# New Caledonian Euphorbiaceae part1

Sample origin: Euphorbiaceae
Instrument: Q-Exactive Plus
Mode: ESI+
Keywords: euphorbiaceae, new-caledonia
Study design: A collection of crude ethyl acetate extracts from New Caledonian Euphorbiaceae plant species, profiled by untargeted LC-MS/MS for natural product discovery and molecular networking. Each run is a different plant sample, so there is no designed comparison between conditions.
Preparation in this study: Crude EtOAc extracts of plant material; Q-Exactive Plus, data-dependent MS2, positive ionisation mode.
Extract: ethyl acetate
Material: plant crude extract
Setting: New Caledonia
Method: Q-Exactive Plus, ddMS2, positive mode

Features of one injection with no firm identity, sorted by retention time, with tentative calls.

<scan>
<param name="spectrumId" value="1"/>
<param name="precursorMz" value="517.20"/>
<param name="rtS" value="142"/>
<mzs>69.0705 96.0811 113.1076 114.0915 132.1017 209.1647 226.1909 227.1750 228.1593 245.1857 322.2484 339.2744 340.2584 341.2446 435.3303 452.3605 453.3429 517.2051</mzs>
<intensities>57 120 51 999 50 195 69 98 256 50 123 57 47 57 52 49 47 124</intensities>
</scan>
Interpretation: Small ions: 114.0915 C6H12NO+, 113.1076 C6H13N2+, 96.0811 C6H10N+.

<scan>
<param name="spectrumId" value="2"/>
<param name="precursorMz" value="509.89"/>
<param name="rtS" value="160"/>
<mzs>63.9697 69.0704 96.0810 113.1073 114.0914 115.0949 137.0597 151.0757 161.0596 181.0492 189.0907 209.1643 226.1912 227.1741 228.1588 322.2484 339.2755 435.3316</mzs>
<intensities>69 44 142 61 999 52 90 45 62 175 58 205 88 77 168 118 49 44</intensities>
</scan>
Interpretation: Small ions: 114.0914 C6H12NO+, 113.1073 C6H13N2+, 96.0810 C6H10N+.

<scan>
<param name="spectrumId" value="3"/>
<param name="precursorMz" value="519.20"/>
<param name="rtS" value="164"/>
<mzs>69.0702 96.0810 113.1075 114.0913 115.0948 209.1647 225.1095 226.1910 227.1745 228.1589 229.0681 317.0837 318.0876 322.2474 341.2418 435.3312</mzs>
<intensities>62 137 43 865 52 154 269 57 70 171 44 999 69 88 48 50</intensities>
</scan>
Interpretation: Small ions: 114.0913 C6H12NO+, 96.0810 C6H10N+, 69.0702 C5H9+.

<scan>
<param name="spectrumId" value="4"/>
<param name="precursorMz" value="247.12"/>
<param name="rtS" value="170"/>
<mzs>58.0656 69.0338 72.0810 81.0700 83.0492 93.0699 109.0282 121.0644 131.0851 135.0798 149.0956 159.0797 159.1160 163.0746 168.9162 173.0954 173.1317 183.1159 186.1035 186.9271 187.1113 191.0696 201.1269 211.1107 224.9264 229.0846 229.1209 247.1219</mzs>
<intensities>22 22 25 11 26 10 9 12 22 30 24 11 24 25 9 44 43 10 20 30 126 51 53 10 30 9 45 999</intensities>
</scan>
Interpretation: Small ions: 93.0699 C7H9+, 83.0492 C5H7O+, 81.0700 C6H9+, 72.0810 C4H10N+, 69.0338 C4H5O+, 58.0656 C3H8N+.

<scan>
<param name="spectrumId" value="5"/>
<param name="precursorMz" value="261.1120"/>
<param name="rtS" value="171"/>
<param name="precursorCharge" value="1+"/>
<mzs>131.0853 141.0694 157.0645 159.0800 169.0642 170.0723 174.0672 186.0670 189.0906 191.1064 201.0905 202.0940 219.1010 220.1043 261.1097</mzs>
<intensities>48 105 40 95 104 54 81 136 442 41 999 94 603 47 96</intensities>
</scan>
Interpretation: Unknown.

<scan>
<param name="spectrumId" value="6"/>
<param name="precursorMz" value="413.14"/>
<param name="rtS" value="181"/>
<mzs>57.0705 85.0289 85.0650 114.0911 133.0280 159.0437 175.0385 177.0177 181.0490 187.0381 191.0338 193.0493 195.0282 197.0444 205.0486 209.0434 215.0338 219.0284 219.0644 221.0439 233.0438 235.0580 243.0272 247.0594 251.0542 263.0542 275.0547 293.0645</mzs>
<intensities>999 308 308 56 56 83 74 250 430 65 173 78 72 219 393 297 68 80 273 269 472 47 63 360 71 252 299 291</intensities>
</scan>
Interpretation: Small ions: 114.0911 C6H12NO+, 85.0650 C5H9O+, 85.0289 C4H5O2+.

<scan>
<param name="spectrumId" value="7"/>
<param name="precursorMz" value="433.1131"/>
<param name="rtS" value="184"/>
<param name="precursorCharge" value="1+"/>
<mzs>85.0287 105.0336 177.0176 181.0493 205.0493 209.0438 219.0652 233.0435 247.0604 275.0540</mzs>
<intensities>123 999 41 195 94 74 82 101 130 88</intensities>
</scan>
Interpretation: Small ions: 85.0287 C4H5O2+.

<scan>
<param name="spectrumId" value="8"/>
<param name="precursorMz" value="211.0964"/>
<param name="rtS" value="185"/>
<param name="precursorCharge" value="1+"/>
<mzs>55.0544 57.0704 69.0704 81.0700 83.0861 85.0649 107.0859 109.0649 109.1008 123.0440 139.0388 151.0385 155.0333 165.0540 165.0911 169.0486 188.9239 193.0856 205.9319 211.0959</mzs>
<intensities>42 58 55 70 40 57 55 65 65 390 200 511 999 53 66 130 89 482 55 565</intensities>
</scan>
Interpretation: Small ions: 165.0911 C10H13O2+, 139.0388 C7H7O3+, 123.0440 C7H7O2+, 109.1008 C8H13+, 109.0649 C7H9O+, 107.0859 C8H11+, 85.0649 C5H9O+, 81.0700 C6H9+, 69.0704 C5H9+, 57.0704 C4H9+.

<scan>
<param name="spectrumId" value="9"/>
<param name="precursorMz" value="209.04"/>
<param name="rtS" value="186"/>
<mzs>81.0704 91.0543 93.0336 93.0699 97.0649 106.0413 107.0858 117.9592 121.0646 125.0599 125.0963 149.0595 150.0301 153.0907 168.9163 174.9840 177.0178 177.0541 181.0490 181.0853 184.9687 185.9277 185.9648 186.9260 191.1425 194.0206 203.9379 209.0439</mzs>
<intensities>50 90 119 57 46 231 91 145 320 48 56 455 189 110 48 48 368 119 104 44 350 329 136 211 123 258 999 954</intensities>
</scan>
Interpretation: Small ions: 93.0336 C6H5O+, 91.0543 C7H7+.

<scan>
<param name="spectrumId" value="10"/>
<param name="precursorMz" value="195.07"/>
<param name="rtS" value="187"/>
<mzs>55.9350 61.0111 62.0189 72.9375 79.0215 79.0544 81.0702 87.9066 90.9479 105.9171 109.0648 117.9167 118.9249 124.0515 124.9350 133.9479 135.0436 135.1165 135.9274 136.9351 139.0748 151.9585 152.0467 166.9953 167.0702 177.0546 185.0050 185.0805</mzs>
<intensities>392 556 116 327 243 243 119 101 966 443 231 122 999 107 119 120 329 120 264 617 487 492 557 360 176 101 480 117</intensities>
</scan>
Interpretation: Small ions: 81.0702 C6H9+, 79.0544 C6H7+.

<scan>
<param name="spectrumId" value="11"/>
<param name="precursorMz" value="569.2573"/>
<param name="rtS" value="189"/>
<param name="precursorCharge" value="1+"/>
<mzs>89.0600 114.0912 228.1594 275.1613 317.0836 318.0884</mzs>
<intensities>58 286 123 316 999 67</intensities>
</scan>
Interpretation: Small ions: 114.0912 C6H12NO+, 89.0600 C4H9O2+.

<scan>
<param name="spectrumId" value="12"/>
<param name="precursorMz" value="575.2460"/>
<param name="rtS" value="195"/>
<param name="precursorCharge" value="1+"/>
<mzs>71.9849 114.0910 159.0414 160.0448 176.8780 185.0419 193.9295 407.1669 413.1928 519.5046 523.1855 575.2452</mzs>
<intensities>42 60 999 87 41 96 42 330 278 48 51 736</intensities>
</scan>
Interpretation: Small ions: 114.0910 C6H12NO+.

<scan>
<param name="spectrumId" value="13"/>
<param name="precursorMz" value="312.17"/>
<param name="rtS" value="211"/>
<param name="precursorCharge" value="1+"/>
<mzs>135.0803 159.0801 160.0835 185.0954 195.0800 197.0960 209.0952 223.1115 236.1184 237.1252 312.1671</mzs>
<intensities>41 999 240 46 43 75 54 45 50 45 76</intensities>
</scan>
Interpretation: Small ions: 159.0801 C11H11O+.

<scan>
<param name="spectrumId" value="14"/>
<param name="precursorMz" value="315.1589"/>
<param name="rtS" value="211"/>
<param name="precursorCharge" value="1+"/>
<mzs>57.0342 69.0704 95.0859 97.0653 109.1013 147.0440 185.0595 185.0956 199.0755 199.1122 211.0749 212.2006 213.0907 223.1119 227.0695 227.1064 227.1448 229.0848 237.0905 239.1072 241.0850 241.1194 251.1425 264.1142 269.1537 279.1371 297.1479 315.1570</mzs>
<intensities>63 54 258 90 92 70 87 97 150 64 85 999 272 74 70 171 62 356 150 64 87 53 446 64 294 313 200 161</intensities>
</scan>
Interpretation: Small ions: 109.1013 C8H13+, 97.0653 C6H9O+, 95.0859 C7H11+.

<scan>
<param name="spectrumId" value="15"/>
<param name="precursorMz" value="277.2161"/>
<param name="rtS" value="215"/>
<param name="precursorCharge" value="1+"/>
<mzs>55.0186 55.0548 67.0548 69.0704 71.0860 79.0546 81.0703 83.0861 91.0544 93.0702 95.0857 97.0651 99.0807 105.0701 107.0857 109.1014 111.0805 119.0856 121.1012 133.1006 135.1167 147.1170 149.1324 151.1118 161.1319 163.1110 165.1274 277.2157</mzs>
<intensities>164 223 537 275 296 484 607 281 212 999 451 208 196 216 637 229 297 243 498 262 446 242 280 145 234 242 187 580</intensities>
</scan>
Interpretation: Small ions: 165.1274 C11H17O+, 151.1118 C10H15O+, 149.1324 C11H17+, 147.1170 C11H15+, 135.1167 C10H15+, 121.1012 C9H13+, 119.0856 C9H11+, 111.0805 C7H11O+, 109.1014 C8H13+, 107.0857 C8H11+, 105.0701 C8H9+, 99.0807 C6H11O+, 97.0651 C6H9O+, 95.0857 C7H11+, 93.0702 C7H9+, 91.0544 C7H7+, 83.0861 C6H11+, 81.0703 C6H9+, 79.0546 C6H7+, 71.0860 C5H11+, 69.0704 C5H9+. Commonly read as 91.0544 (benzyl or tropylium), though other structures fit.

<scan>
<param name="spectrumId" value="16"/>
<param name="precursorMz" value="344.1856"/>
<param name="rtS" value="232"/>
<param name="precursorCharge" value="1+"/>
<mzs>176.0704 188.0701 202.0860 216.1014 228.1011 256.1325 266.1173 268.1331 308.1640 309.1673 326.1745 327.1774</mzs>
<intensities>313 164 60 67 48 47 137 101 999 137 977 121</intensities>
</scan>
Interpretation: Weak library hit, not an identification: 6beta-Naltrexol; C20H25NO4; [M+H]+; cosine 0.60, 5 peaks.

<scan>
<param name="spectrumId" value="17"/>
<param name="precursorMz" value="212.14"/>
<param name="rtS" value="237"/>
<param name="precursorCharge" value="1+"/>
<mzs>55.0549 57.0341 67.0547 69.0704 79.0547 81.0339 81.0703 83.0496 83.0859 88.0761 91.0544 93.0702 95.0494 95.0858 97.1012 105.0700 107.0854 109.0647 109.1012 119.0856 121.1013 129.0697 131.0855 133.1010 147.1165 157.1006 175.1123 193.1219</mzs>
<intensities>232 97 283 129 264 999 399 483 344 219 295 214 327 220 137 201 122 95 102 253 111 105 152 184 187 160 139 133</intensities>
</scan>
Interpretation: Small ions: 133.1010 C10H13+, 131.0855 C10H11+, 121.1013 C9H13+, 119.0856 C9H11+, 109.1012 C8H13+, 109.0647 C7H9O+, 107.0854 C8H11+, 105.0700 C8H9+, 97.1012 C7H13+, 95.0858 C7H11+, 95.0494 C6H7O+, 93.0702 C7H9+, 91.0544 C7H7+, 88.0761 C4H10NO+, 83.0859 C6H11+, 83.0496 C5H7O+, 81.0703 C6H9+, 81.0339 C5H5O+, 79.0547 C6H7+, 69.0704 C5H9+, 67.0547 C5H7+. Commonly read as 91.0544 (benzyl or tropylium), though other structures fit.

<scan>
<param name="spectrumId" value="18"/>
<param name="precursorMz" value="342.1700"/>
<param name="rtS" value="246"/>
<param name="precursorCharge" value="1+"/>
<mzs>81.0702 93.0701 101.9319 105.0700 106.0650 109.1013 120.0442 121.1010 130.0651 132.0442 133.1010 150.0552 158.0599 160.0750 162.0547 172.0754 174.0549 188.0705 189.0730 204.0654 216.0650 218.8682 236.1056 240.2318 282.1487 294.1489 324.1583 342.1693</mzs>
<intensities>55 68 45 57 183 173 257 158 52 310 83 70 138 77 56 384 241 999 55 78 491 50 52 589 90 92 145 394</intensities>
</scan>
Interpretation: Small ions: 172.0754 C11H10NO+, 158.0599 C10H8NO+, 133.1010 C10H13+, 132.0442 C8H6NO+, 130.0651 C9H8N+, 121.1010 C9H13+, 120.0442 C7H6NO+, 109.1013 C8H13+, 106.0650 C7H8N+, 105.0700 C8H9+, 93.0701 C7H9+, 81.0702 C6H9+.

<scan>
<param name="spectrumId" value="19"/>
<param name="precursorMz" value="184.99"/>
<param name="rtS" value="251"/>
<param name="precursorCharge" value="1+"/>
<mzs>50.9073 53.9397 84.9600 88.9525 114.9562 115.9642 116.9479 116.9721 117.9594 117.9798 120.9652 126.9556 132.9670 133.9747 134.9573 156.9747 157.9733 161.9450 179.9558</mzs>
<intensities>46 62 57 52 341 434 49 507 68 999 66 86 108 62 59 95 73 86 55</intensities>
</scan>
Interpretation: Likely inorganic or metal-containing ion.
